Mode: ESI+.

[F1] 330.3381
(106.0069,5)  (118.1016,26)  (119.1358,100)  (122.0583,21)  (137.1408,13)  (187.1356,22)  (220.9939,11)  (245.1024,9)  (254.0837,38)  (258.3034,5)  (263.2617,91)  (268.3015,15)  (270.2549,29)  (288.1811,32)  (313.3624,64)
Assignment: Tentative composition C20H44NO2+. Much of the strong signal is not assigned to this ion. RT 24.7 min.

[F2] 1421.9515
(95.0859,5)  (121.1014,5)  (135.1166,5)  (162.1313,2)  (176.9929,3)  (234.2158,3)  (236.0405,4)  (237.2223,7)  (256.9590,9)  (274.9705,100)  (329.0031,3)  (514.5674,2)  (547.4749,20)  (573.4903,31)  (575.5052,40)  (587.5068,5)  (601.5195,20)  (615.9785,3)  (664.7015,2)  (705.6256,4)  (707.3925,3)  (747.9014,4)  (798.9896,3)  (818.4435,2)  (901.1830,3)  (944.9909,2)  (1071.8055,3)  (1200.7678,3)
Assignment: Tentative composition C77H140NaO17P2+. This ion alone may not settle the call. Much of the strong signal is not assigned to this ion. RT 24.7 min.

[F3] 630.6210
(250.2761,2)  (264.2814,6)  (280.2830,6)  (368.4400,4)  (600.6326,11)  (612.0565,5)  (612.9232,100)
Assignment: Likely inorganic or metal-containing ion. Confidence 0.80. RT 24.8 min.

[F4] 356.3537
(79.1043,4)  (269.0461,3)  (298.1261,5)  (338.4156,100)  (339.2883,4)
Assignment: Ion formula C22H46NO2+; adduct and structure open. Much of the strong signal is not assigned to this ion. RT 24.8 min.

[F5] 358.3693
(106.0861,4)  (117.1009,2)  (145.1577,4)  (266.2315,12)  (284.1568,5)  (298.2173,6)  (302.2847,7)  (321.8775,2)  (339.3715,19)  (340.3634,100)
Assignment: Tentative composition C22H48NO2+. RT 24.8 min.

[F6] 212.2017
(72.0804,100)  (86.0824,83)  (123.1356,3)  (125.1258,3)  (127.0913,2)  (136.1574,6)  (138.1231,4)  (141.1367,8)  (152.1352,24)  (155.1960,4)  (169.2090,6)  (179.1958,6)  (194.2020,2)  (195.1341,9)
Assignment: Ion formula C13H26NO+; adduct and structure open. This scan alone may not settle the call. Much of the strong signal is not assigned to this ion. RT 24.8 min.

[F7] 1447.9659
(94.8996,4)  (95.0855,6) [C7H11+]  (189.8861,5)  (189.9689,6)  (198.0723,5)  (223.2753,5)  (224.1857,6)  (237.2229,5) [C16H29O+]  (274.9704,100) [C3H10NaO9P2+]  (294.9148,6)  (304.2003,6)  (351.9417,5)  (356.9389,6) [C6H8NaO12P2+]  (433.4130,5)  (445.4495,5)  (474.0865,5)  (573.4887,19)  (575.5078,29)  (599.5073,26)  (601.5216,18)  (615.8573,5)  (919.7224,5)  (1116.1943,6)  (1207.4457,5)  (1234.5542,6)  (1297.3351,6)  (1297.8127,6)  (1445.1284,6)
Assignment: Tentatively the lipid CL 70:6 (C79H142O17P2, [M+Na]+). This ion alone may not settle the call. Confidence 0.69. RT 24.8 min.

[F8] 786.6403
(95.0860,4)  (97.1017,4) [C7H13+]  (109.1018,3)  (123.1175,2)  (135.1174,2)  (184.0743,27) [C5H15NO4P+]  (294.3170,10) [C20H40N+]  (313.2753,7) [C19H37O3+]  (321.3171,5) [C22H41O+]  (367.3225,10) [C23H43O3+]  (392.2944,15) [C20H43NO4P+]  (395.3539,100) [C25H47O3+]  (423.3855,12) [C27H51O3+]
Assignment: Tentatively the lipid PE O-40:2 (C45H88NO7P, [M+H]+). Confidence 0.55. RT 24.9 min.

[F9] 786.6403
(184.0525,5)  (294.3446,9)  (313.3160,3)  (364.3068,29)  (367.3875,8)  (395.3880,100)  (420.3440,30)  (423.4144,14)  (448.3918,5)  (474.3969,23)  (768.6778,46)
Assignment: Ion formula C45H89NO7P+; adduct and structure open. This scan alone may not settle the call. RT 24.9 min.

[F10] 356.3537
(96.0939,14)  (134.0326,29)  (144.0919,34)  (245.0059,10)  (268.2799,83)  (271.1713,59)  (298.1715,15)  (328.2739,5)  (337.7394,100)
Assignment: Tentative composition C22H46NO2+. Much of the strong signal is not assigned to this ion. RT 24.9 min.

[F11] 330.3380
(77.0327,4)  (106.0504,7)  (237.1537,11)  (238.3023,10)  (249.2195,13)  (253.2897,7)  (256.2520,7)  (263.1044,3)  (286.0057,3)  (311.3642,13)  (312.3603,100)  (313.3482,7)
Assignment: Ion formula C20H44NO2+; adduct and structure open. Much of the strong signal is not assigned to this ion. RT 25.0 min.

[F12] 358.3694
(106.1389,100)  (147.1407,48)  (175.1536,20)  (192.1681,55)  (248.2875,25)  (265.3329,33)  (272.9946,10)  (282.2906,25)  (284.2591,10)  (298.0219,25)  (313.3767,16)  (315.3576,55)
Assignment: Tentative composition C22H48NO2+. Much of the strong signal is not assigned to this ion. RT 25.0 min.

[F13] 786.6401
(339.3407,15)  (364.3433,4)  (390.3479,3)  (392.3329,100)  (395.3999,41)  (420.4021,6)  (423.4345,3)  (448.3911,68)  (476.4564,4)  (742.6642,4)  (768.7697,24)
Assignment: Ion formula C45H89NO7P+; adduct and structure open. This scan alone may not settle the call. RT 25.0 min.

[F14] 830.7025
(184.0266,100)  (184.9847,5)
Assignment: Tentative composition C48H97NO7P+. This scan alone may not settle the call. RT 25.0 min.

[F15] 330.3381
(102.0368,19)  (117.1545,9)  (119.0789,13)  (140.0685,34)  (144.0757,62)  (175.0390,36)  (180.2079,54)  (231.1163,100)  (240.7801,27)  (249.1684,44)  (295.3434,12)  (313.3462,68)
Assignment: Tentative composition C20H44NO2+. Much of the strong signal is not assigned to this ion. RT 25.1 min.

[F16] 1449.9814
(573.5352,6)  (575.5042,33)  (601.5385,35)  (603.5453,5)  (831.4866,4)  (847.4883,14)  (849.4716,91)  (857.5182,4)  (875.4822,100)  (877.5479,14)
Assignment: Tentative composition C79H144NaO17P2+. This ion alone may not settle the call. Much of the strong signal is not assigned to this ion. RT 25.2 min.

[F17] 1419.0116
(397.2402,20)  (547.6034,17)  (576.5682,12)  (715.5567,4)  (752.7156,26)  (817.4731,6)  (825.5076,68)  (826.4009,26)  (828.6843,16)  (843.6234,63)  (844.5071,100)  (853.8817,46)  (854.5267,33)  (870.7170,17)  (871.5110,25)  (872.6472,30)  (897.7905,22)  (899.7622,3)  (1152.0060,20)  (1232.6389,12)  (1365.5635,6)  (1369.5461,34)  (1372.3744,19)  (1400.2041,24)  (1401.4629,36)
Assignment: Tentative composition C77H146NO17P2+. Much of the strong signal is not assigned to this ion. RT 25.2 min.

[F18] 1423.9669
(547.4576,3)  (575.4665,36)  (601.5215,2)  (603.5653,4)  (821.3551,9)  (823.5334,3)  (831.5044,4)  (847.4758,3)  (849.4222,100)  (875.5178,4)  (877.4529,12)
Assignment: Tentative composition C77H142NaO17P2+. This ion alone may not settle the call. Much of the strong signal is not assigned to this ion. RT 25.2 min.

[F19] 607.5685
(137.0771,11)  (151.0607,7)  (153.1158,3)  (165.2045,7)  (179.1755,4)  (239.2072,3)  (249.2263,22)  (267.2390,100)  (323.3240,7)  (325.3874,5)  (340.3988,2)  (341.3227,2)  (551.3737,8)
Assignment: Ion formula C39H75O4+; adduct and structure open. This scan alone may not settle the call. Much of the strong signal is not assigned to this ion. RT 25.2 min.

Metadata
Organism: Homo sapiens
Acquired on: LTQ Orbitrap Velos
Strain: HEK293T
Material: cells
Time: 48 h
Treatment: viral protein orf7a plasmid
Study: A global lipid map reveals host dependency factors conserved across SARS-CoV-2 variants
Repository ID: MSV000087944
